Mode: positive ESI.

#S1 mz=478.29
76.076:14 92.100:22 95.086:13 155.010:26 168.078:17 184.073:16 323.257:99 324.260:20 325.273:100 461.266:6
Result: By mass alone: 95.086 C7H11+, 76.076 C3H10NO+. RT = 14.0 min

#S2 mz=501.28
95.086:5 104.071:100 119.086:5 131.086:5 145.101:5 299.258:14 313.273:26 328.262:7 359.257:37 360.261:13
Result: By mass alone: 131.086 C10H11+, 119.086 C9H11+, 104.071 C4H10NO2+, 95.086 C7H11+. RT = 14.0 min

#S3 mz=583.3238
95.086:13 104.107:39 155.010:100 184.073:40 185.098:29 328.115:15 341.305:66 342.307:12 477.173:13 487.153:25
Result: By mass alone: 104.107 C5H14NO+, 95.086 C7H11+. Often a marker: 104.107 (choline); isomers are possible. RT = 14.0 min

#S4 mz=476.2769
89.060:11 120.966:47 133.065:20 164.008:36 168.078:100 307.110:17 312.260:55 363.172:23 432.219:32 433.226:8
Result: By mass alone: 89.060 C4H9O2+. RT = 14.0 min

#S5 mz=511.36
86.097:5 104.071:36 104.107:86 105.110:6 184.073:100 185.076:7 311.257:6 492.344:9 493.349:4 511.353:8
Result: By mass alone: 104.107 C5H14NO+, 104.071 C4H10NO2+. Often a marker: 104.107 (choline); isomers are possible. RT = 14.0 min

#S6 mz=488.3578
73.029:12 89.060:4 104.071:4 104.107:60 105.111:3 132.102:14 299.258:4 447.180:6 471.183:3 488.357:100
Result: By mass alone: 104.107 C5H14NO+, 104.071 C4H10NO2+, 89.060 C4H9O2+, 73.029 C3H5O2+. Often a marker: 104.107 (choline); isomers are possible. RT = 14.0 min

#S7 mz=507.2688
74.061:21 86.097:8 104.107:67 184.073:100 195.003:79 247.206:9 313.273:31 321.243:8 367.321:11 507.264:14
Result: By mass alone: 104.107 C5H14NO+, 86.097 C5H12N+, 74.061 C3H8NO+. Often a marker: 104.107 (choline); isomers are possible. RT = 14.0 min

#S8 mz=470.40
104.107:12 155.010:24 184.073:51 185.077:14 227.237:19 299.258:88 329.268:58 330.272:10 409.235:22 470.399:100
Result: By mass alone: 104.107 C5H14NO+. RT = 14.1 min

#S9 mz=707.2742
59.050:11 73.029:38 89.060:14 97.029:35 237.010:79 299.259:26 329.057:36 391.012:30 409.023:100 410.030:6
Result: By mass alone: 97.029 C5H5O2+, 89.060 C4H9O2+, 73.029 C3H5O2+, 59.050 C3H7O+. RT = 14.2 min

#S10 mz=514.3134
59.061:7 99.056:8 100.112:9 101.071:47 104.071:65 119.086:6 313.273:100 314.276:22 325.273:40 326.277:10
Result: By mass alone: 119.086 C9H11+, 104.071 C4H10NO2+, 101.071 C4H9N2O+, 100.112 C6H14N+, 99.056 C4H7N2O+, 59.061 C2H7N2+. RT = 14.3 min

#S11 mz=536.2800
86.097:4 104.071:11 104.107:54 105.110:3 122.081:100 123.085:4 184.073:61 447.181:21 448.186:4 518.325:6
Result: By mass alone: 122.081 C4H12NO3+, 104.107 C5H14NO+, 104.071 C4H10NO2+. Often a marker: 104.107 (choline); isomers are possible. RT = 14.4 min

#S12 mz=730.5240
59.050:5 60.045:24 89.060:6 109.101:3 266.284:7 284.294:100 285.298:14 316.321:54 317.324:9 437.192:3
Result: By mass alone: 89.060 C4H9O2+, 60.045 C2H6NO+, 59.050 C3H7O+. RT = 14.4 min

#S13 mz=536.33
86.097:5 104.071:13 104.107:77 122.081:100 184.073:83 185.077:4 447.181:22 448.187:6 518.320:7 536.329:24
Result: By mass alone: 122.081 C4H12NO3+, 104.107 C5H14NO+, 104.071 C4H10NO2+, 86.097 C5H12N+. Often a marker: 104.107 (choline); isomers are possible. RT = 14.4 min

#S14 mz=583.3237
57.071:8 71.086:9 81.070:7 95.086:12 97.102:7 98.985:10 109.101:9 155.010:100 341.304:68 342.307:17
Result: By mass alone: 109.101 C8H13+, 97.102 C7H13+, 95.086 C7H11+, 81.070 C6H9+, 71.086 C5H11+, 57.071 C4H9+. RT = 14.4 min

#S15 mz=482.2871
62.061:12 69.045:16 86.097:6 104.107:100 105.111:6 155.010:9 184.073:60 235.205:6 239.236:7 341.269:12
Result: By mass alone: 104.107 C5H14NO+, 86.097 C5H12N+, 69.045 C3H5N2+, 62.061 C2H8NO+. Often a marker: 104.107 (choline); isomers are possible. RT = 14.4 min

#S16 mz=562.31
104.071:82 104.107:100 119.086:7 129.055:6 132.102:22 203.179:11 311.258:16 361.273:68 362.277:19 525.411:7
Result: By mass alone: 119.086 C9H11+, 104.107 C5H14NO+, 104.071 C4H10NO2+. Often a marker: 104.107 (choline); isomers are possible. RT = 14.4 min

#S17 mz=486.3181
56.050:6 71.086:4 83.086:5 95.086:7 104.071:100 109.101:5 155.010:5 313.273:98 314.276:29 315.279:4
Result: By mass alone: 104.071 C4H10NO2+, 95.086 C7H11+. RT = 14.4 min

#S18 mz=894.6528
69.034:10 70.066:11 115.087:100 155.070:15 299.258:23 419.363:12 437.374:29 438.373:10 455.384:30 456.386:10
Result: By mass alone: 115.087 C5H11N2O+, 70.066 C4H8N+, 69.034 C4H5O+. RT = 14.5 min

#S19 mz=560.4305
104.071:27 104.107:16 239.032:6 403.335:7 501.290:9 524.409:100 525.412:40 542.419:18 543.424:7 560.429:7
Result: By mass alone: 104.107 C5H14NO+, 104.071 C4H10NO2+. Often a marker: 104.107 (choline); isomers are possible. RT = 14.5 min

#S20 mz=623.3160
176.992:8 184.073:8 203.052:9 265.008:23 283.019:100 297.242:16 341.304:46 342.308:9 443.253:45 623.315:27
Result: Unassigned. RT = 14.5 min

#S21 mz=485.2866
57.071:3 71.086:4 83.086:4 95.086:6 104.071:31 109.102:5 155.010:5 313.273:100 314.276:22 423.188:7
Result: By mass alone: 109.102 C8H13+, 104.071 C4H10NO2+, 95.086 C7H11+. RT = 14.5 min

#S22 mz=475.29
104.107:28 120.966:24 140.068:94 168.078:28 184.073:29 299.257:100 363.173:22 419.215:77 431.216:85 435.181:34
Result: By mass alone: 104.107 C5H14NO+. Often a marker: 104.107 (choline); isomers are possible. RT = 14.5 min

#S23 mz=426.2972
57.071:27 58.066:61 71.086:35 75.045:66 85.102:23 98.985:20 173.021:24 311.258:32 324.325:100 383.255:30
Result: By mass alone: 85.102 C6H13+, 75.045 C3H7O2+, 71.086 C5H11+, 58.066 C3H8N+, 57.071 C4H9+. RT = 14.5 min

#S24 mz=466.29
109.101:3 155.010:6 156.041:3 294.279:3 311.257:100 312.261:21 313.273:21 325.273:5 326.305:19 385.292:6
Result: No annotation. RT = 14.5 min

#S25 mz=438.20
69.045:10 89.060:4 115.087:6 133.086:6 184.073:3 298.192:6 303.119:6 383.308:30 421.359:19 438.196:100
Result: By mass alone: 115.087 C5H11N2O+, 89.060 C4H9O2+, 69.045 C3H5N2+. RT = 14.6 min

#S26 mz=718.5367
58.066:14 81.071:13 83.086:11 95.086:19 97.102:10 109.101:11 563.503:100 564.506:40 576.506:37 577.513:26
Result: By mass alone: 109.101 C8H13+, 97.102 C7H13+, 95.086 C7H11+, 83.086 C6H11+, 81.071 C6H9+, 58.066 C3H8N+. RT = 14.6 min

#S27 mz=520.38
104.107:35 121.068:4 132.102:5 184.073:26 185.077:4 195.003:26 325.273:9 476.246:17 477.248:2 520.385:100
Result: By mass alone: 132.102 C6H14NO2+, 104.107 C5H14NO+. Often a marker: 104.107 (choline); isomers are possible. RT = 14.6 min

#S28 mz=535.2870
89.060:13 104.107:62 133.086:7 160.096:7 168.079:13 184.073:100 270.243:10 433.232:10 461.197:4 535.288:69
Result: By mass alone: 133.086 C6H13O3+, 104.107 C5H14NO+, 89.060 C4H9O2+. Often a marker: 104.107 (choline); isomers are possible. RT = 14.6 min

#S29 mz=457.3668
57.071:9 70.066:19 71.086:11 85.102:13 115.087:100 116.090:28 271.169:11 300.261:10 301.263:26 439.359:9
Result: By mass alone: 115.087 C5H11N2O+, 85.102 C6H13+, 71.086 C5H11+, 70.066 C4H8N+, 57.071 C4H9+. Often a marker: 70.066 (proline immonium); isomers are possible. RT = 14.6 min

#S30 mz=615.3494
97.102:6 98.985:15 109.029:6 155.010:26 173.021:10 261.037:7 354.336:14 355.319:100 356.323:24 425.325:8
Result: By mass alone: 109.029 C6H5O2+, 97.102 C7H13+. RT = 14.6 min

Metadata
Species: Theonella swinhoei
MS platform: Q Exactive
Preparation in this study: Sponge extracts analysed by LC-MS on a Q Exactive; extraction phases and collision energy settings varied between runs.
Dataset: Theonella swinhoei (white chemotype)
